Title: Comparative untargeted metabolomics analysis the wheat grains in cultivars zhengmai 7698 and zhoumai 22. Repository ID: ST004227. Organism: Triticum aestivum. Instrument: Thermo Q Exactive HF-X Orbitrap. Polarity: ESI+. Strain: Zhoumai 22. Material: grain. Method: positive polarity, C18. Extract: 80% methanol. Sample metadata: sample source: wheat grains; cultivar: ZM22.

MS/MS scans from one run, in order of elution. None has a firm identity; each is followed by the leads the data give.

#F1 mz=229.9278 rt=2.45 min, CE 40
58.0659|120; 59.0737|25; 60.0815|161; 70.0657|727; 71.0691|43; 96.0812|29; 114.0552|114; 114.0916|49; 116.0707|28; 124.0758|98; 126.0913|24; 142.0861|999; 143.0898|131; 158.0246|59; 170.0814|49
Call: Unknown. The spectrum may be mixed.

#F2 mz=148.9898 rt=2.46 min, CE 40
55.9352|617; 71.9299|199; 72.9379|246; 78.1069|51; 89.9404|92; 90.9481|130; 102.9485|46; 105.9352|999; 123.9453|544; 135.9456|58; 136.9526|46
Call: Likely inorganic or metal-containing ion. (p = 0.80) The spectrum may be mixed.

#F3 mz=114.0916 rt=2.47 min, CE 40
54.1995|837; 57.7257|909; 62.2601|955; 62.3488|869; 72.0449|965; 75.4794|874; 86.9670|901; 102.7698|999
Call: Composition C6H12NO+; not identified further. Possibly formed in the source. Some main peaks are unassigned, so the spectrum may be mixed. The spectrum may be mixed.

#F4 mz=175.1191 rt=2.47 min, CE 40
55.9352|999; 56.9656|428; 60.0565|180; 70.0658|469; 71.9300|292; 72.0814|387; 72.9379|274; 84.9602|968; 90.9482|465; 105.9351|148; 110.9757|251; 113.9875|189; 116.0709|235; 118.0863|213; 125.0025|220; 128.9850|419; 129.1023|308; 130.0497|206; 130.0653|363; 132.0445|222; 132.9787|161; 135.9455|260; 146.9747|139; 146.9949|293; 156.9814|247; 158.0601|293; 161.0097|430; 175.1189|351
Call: Ion formula probably C6H15N4O2+. Some main peaks are unassigned, so the spectrum may be mixed. The spectrum may be mixed.

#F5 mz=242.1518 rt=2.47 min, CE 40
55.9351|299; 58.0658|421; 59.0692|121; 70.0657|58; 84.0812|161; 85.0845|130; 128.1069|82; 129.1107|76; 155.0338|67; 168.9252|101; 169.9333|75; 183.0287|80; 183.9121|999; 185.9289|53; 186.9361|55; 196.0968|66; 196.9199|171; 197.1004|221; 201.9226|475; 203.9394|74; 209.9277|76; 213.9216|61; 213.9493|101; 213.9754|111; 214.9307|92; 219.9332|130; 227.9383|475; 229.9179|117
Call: Low-mass fragments fit 84.0812 C5H10N+, 70.0657 C4H8N+, 58.0658 C3H8N+. The spectrum may be mixed.

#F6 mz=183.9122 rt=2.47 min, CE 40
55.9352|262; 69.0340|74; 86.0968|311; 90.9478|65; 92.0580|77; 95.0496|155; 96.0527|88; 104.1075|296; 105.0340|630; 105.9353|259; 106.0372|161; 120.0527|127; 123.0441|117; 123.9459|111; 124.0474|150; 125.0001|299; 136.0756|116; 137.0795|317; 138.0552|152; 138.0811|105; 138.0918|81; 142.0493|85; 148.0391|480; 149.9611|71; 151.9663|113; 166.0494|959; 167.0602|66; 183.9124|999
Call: No annotation. The spectrum may be mixed.

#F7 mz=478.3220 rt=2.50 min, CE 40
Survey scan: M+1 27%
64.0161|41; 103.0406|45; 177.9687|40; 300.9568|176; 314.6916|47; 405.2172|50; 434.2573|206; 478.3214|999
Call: Ion formula probably C33H40N3+. This scan alone may not settle the call.

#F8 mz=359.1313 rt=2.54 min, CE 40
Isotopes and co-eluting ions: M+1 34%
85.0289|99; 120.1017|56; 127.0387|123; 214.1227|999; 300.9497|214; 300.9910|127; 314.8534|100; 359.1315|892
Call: Low-mass fragments fit 120.1017 C5H14NO2+, 85.0289 C4H5O2+.

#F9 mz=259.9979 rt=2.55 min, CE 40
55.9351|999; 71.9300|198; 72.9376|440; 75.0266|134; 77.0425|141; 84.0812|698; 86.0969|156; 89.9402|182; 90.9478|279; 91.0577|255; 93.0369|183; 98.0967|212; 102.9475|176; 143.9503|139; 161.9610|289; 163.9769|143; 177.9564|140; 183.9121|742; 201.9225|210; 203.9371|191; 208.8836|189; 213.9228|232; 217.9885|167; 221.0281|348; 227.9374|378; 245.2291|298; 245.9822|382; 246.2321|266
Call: Likely inorganic or metal-containing ion. (p = 0.80) The spectrum may be mixed.

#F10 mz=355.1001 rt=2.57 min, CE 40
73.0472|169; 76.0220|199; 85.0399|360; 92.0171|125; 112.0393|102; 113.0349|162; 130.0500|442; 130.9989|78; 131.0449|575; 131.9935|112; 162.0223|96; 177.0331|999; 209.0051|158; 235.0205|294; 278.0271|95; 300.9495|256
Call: Low-mass fragments fit 130.0500 C5H8NO3+, 113.0349 C4H5N2O2+, 112.0393 C5H6NO2+, 85.0399 C3H5N2O+. Formula candidates: C12H15N6O7+ 0.15; C12H23N2O6S2+ 0.08.

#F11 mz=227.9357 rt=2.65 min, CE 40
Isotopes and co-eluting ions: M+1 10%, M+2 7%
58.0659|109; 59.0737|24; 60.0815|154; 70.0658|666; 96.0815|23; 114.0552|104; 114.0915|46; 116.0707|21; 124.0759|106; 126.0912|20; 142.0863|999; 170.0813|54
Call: No annotation.

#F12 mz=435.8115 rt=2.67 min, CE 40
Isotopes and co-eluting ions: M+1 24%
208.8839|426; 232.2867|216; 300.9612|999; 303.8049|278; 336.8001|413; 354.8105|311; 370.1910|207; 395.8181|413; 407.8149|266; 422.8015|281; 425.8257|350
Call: Likely inorganic or metal-containing ion. (p = 0.65)

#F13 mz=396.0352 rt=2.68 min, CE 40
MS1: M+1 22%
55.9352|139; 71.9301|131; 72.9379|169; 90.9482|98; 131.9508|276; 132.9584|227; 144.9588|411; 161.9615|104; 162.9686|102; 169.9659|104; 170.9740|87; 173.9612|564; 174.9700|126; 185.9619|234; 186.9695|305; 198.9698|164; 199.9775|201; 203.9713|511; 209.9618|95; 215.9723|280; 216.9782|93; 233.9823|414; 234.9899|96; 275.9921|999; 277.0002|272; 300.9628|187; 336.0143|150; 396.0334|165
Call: Likely inorganic or metal-containing ion. (p = 0.80)

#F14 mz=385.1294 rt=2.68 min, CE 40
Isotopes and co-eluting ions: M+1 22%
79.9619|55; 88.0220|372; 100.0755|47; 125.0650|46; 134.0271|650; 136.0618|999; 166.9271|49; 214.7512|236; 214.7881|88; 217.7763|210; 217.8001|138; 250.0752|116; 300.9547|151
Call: Likely S-adenosylhomocysteine, Nc1ncnc2c1ncn2C1OC(CSCCC(N)C(=O)O)C(O)C1O (C14H20N6O5S, [M+H]+). Likely class: 5'-deoxyribonucleosides. (p = 0.87).
Peak formulas, by exact mass: 88.0220 C3H6NS+; 100.0755 C5H10NO+; 134.0271 C4H8NO2S+ from *SCCC(N)C(=O)O; 136.0618 C5H6N5+ protonated adenine
Ranked candidates for C14H20N6O5S [M+H]+: S-adenosylhomocysteine, Nc1ncnc2c1ncn2C1OC(CSCCC(N)C(=O)O)C(O)C1O: 0.87; none of these: 0.13

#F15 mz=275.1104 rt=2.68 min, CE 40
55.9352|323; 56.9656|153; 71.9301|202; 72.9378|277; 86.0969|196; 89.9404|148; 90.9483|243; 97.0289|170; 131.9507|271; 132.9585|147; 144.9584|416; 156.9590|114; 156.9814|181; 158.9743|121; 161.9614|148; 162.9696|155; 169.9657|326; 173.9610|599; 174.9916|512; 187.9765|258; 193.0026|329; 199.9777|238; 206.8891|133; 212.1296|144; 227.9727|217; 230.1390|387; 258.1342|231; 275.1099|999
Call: Low-mass fragments fit 97.0289 C5H5O2+, 86.0969 C5H12N+. The spectrum may be mixed.

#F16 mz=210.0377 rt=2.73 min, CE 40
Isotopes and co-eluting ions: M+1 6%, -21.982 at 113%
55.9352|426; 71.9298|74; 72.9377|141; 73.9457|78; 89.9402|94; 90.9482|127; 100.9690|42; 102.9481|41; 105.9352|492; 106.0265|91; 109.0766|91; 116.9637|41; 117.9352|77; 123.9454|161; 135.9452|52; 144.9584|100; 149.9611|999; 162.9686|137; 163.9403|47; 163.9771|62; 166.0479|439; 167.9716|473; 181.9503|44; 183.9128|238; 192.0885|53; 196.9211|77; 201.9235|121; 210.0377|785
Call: Composition C7H9NNaO5+; not identified further. This ion alone may not settle the call. Some main peaks are unassigned, so the spectrum may be mixed.

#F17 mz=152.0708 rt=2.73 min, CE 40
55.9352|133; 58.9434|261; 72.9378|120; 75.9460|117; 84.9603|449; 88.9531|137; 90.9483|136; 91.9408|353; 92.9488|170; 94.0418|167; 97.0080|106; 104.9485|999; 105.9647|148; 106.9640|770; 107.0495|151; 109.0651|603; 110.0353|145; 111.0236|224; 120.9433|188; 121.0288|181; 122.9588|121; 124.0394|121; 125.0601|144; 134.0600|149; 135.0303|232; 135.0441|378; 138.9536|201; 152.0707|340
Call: Composition C8H10NO2+; not identified further. Possibly formed in the source. The spectrum may be mixed.

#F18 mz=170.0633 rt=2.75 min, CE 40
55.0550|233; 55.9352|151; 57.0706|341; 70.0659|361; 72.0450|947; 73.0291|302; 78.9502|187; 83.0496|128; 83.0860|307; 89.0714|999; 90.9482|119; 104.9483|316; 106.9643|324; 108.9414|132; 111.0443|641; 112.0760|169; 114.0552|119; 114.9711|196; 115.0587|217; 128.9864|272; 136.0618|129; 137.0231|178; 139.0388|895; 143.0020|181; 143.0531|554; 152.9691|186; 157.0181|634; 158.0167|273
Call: Neutral losses: HCN to 143.0531. Low-mass fragments fit 112.0760 C6H10NO+, 83.0860 C6H11+, 83.0496 C5H7O+, 72.0450 C3H6NO+, 70.0659 C4H8N+, 57.0706 C4H9+, 55.0550 C4H7+. The spectrum may be mixed.

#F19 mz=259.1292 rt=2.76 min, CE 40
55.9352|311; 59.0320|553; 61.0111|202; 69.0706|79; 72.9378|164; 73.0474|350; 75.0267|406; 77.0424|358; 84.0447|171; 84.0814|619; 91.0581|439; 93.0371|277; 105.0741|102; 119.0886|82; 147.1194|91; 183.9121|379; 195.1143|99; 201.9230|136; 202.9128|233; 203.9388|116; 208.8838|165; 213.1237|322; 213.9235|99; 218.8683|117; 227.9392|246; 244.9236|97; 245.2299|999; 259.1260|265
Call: Ion formula probably C11H19N2O5+. This spectrum alone may not be enough to confirm it. Some main peaks are unassigned, so the spectrum may be mixed. The spectrum may be mixed.
